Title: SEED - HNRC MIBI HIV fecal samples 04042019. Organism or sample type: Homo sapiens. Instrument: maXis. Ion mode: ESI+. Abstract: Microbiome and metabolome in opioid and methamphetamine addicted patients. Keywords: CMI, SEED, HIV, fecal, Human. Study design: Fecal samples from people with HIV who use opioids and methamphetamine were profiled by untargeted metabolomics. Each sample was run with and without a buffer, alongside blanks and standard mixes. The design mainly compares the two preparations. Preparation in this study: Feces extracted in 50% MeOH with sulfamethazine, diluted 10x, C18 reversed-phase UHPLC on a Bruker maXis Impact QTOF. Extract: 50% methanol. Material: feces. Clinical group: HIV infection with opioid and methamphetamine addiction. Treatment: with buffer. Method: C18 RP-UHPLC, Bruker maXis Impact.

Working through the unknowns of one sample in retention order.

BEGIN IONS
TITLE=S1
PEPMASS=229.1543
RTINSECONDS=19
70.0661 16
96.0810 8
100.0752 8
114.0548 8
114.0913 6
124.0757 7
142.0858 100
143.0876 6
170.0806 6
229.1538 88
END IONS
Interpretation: [M]+ of C11H21N2O3; best candidate, uncertain: Tmap, CC(C(=O)N1CCCC1C(=O)[O-])[N+](C)(C)C. Confidence 0.68.
Candidates, with the chance of each: Tmap, CC(C(=O)N1CCCC1C(=O)[O-])[N+](C)(C)C as [M]+ (0.68); C[N+](C)(C)CCC(=O)N1CCCC1C(=O)O as [M]+ (in silico) (0.03); something else (0.29)
Peak assignments: 70.0661: C4H8N+ (C7H13NO3 lost); 96.0810: C6H10N+ (C5H11NO3 lost); 100.0752: C5H10NO+ (C6H11NO2 lost); 114.0548: C5H8NO2+ (C6H13NO lost); 114.0913: C6H12NO+ (C5H9NO2 lost); 124.0757: C7H10NO+ (C4H11NO2 lost); 142.0858: C7H12NO2+ (C4H9NO lost); 170.0806: C8H12NO3+ (C3H9N lost); 229.1538: C11H21N2O3+ (precursor)

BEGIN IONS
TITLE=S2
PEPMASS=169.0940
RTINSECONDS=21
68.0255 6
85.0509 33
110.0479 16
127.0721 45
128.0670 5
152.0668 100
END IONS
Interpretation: [M+H]+ of C4H8N8; best candidate, uncertain: 2-(4,6-diamino-1,3,5-triazin-2-yl)guanidine, NC(N)=Nc1nc(N)nc(N)n1. Confidence 0.67.
Candidates for C4H8N8 [M+H]+, with the chance of each: 2-(4,6-diamino-1,3,5-triazin-2-yl)guanidine, NC(N)=Nc1nc(N)nc(N)n1 (0.67); something else (0.33)

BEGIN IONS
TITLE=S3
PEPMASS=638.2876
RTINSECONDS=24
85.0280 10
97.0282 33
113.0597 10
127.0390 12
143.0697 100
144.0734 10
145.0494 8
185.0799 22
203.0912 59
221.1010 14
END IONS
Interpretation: Likely formula C24H44O18 ([M+NH4]+, ion C24H48NO18+). Class: Organooxygen compounds. Confidence 0.87.
Peak assignments: 85.0280: C4H5O2+; 97.0282: C5H5O2+; 113.0597: C6H9O2+; 127.0390: C6H7O3+; 143.0697: C7H11O3+; 145.0494: C6H9O4+; 185.0799: C9H13O4+; 203.0912: C9H15O5+; 221.1010: C9H17O6+

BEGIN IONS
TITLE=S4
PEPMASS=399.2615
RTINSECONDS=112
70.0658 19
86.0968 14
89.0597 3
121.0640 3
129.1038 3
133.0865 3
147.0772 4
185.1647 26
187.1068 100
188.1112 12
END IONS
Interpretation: Likely formula C19H34N4O5 ([M+H]+, ion C19H35N4O5+). Class: Polypeptides. Confidence 0.82.
Candidates for C19H34N4O5 [M+H]+, with the chance of each: CCC(C)C(NC(=O)C(N)C(C)C)C(=O)N1CCCC1C(=O)NC(C)C(=O)O (in silico) (0.07); CC(C)CC(N)C(=O)NC(C(=O)N1CCCC1C(=O)NC(C)C(=O)O)C(C)C (in silico) (0.05); CCC(C)C(N)C(=O)NC(C(=O)N1CCCC1C(=O)NC(C)C(=O)O)C(C)C (in silico) (0.03); CC(C)CC(NC(=O)C(N)C(C)C)C(=O)N1CCCC1C(=O)NC(C)C(=O)O (in silico) (0.03); something else (0.82)
Peak assignments: 70.0658: C4H8N+; 86.0968: C5H12N+; 185.1647: C10H21N2O+; 187.1068: C8H15N2O3+

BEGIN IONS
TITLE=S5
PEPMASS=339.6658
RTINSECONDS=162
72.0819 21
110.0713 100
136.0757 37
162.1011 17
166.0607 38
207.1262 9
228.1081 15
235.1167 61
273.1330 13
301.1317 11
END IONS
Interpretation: Low-mass fragments fit 72.0819 C4H10N+.

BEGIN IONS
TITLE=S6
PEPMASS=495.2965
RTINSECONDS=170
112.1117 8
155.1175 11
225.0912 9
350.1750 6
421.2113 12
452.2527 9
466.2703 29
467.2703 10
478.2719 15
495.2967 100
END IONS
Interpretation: Likely formula C28H38N4O4 ([M+H]+, ion C28H39N4O4+). Class: Macrolactams. Confidence 0.76.
Candidates for C28H38N4O4 [M+H]+, with the chance of each: O=C1CC2NCCCNCCCCN(CCCN1)C(=O)CCc1ccc(O)c(c1)Oc1ccc2cc1 (in silico) (0.17); something else (0.83)
Peak assignments: 112.1117: C7H14N+; 155.1175: C8H15N2O+; 225.0912: C15H13O2+; 350.1750: C22H24NO3+ (C6H15N3O lost); 421.2113: C25H29N2O4+ (C3H10N2 lost); 452.2527: C26H34N3O4+ (C2H5N lost); 466.2703: C27H36N3O4+ (CH3N lost); 478.2719: C28H36N3O4+ (NH3 lost); 495.2967: C28H39N4O4+ (precursor)

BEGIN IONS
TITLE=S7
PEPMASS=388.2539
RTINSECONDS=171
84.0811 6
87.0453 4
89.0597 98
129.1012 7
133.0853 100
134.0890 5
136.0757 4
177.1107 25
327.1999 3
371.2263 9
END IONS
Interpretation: Likely Octaethylene glycol, OCCOCCOCCOCCOCCOCCOCCOCCO (C16H34O9, [M+NH4]+). Class: Organooxygen compounds. Confidence 0.88.
Candidates for C16H34O9 [M+NH4]+, with the chance of each: Octaethylene glycol, OCCOCCOCCOCCOCCOCCOCCOCCO (0.88); something else (0.12)
Peak assignments: 89.0597: C4H9O2+ (piece *CCOCCO); 133.0853: C6H13O3+ (piece *CCOCCOCCO); 177.1107: C8H17O4+ (piece *CCOCCOCCOCCO); 371.2263: C16H35O9+ (NH3 lost)

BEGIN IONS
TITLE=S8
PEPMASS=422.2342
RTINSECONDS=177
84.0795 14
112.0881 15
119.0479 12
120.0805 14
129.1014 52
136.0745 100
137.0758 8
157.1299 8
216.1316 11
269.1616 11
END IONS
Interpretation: Low-mass fragments fit 120.0805 C8H10N+, 84.0795 C5H10N+.

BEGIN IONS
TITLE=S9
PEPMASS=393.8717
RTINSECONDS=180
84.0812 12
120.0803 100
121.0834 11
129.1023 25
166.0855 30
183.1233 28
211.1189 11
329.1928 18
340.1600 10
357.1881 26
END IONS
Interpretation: Low-mass fragments fit 120.0803 C8H10N+, 84.0812 C5H10N+. Commonly read as 120.0803 (phenylalanine immonium), though other structures fit.

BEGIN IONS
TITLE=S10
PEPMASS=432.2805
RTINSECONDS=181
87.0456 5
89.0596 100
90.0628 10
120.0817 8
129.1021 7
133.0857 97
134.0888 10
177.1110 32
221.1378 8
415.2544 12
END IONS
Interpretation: Likely Nonaethylene glycol, OCCOCCOCCOCCOCCOCCOCCOCCOCCO (C18H38O10, [M+NH4]+). Class: Organooxygen compounds. Confidence 0.86.
Candidates for C18H38O10 [M+NH4]+, with the chance of each: Nonaethylene glycol, OCCOCCOCCOCCOCCOCCOCCOCCOCCO (0.86); something else (0.14)
Peak assignments: 89.0596: C4H9O2+ (piece *CCOCCO); 133.0857: C6H13O3+ (piece *CCOCCOCCO); 177.1110: C8H17O4+ (piece *CCOCCOCCOCCO); 221.1378: C10H21O5+ (piece *CCOCCOCCOCCOCCO); 415.2544: C18H39O10+ (NH3 lost)

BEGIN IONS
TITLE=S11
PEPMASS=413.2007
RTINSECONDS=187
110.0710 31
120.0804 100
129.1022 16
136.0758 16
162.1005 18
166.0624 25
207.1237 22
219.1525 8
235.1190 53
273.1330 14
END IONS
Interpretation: Low-mass fragments fit 120.0804 C8H10N+. Commonly read as 120.0804 (phenylalanine immonium), though other structures fit.

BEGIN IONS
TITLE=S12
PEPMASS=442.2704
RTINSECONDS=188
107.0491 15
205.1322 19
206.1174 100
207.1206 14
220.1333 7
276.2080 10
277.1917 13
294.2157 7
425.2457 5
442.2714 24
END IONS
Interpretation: Likely formula C25H35N3O4 ([M+H]+, ion C25H36N3O4+). Class: Phenols. Confidence 0.87.
Candidates for C25H35N3O4 [M+H]+, with the chance of each: NCCCCN(CCCNC(=O)CCc1ccc(O)cc1)C(=O)CCc1ccc(O)cc1 (in silico) (0.11); O=C(CCc1ccc(O)cc1)NCCCCNCCCNC(=O)CCc1ccc(O)cc1 (in silico) (0.05); something else (0.84)
Peak assignments: 107.0491: C7H7O+; 205.1322: C12H17N2O+; 206.1174: C12H16NO2+; 220.1333: C13H18NO2+; 277.1917: C16H25N2O2+ (C9H11NO2 lost); 294.2157: C16H28N3O2+ (C9H8O2 lost); 425.2457: C25H33N2O4+ (NH3 lost); 442.2714: C25H36N3O4+ (precursor)

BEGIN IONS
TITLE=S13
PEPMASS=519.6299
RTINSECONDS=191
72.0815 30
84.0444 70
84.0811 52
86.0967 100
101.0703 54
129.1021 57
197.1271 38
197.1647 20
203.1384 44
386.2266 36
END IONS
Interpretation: Low-mass fragments fit 101.0703 C4H9N2O+, 86.0967 C5H12N+, 84.0811 C5H10N+, 84.0444 C4H6NO+, 72.0815 C4H10N+. Commonly read as 86.0967 (leucine or isoleucine immonium), 84.0811 (lysine or pipecolate immonium), 84.0444 (glutamate or glutamine fragment), though other structures fit.

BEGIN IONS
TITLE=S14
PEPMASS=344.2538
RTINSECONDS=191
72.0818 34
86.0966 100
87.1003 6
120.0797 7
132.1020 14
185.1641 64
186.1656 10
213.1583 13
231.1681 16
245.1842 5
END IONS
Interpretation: Tentatively Val-Leu-Ile, CCC(C)C(NC(=O)C(CC(C)C)NC(=O)C(N)C(C)C)C(=O)O or a related isomer (C17H33N3O4, [M+H]+). Class: Polypeptides. Confidence 0.52.
Candidates for C17H33N3O4 [M+H]+, with the chance of each: Val-Ile-Ile, CCC(C)C(NC(=O)C(NC(=O)C(N)C(C)C)C(C)CC)C(=O)O (0.06); Val-Ile-Leu, CCC(C)C(NC(=O)C(N)C(C)C)C(=O)NC(CC(C)C)C(=O)O (0.04); Val-Leu-Ile, CCC(C)C(NC(=O)C(CC(C)C)NC(=O)C(N)C(C)C)C(=O)O (0.03); something else (0.87)
Peak assignments: 72.0818: C4H10N+; 86.0966: C5H12N+; 120.0797: C8H10N+; 132.1020: C6H14NO2+; 185.1641: C10H21N2O+ (C7H13NO3 lost); 213.1583: C11H21N2O2+ (C6H13NO2 lost); 245.1842: C12H25N2O3+ (C5H9NO lost)

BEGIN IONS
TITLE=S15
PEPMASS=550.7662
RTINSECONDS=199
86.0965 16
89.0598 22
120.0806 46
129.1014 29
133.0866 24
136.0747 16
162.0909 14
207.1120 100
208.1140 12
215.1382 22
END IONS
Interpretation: Low-mass fragments fit 120.0806 C8H10N+, 89.0598 C4H9O2+, 86.0965 C5H12N+. Commonly read as 120.0806 (phenylalanine immonium), 89.0598 (polyethylene glycol unit), 86.0965 (leucine or isoleucine immonium), though other structures fit.
